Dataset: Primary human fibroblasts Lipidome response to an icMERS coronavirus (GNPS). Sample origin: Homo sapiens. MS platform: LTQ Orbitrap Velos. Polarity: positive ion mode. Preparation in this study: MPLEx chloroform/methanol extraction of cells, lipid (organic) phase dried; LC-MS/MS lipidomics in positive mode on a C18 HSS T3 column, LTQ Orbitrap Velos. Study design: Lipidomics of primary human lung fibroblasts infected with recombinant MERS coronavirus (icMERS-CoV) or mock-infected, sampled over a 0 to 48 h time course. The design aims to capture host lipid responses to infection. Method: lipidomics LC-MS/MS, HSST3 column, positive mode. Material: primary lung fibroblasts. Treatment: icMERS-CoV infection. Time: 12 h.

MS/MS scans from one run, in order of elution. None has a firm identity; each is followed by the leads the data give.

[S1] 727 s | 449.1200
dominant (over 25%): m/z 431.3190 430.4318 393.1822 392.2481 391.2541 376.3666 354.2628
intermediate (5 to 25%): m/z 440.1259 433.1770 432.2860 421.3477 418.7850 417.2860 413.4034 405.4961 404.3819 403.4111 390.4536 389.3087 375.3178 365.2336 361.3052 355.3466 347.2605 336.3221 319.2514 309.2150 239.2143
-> Composition C23H22NaO8+; not identified further. Another ion of the same compound would help confirm this.

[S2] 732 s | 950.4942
dominant (over 25%): m/z 301.1638 [C15H25O6+] 287.1483 [C14H23O6+] 241.1429 [C13H21O4+] 187.0960 [C9H15O4+] 115.0752 [C6H11O2+] 101.0596 [C5H9O2+]
intermediate (5 to 25%): m/z 487.2521 [C24H39O10+] 427.2314 [C22H35O8+] 387.2010 [C19H31O8+] 373.1847 [C18H29O8+] 315.1792 [C16H27O6+] 255.1583 [C14H23O4+] 227.1270 [C12H19O4+] 201.1115 [C10H17O4+] 183.1010 [C10H15O3+] 169.0854 [C9H13O3+] 129.0544 [C6H9O3+] 111.0439 [C6H7O2+]
minor (up to 5%): m/z 501.2725 473.2365 [C23H37O10+]
-> Tentative composition C45H76NO20+.

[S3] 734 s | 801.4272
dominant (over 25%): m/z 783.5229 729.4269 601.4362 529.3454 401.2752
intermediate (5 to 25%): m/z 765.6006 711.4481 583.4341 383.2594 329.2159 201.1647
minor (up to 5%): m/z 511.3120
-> Tentative composition C40H65O16+. A better scan would help confirm this.
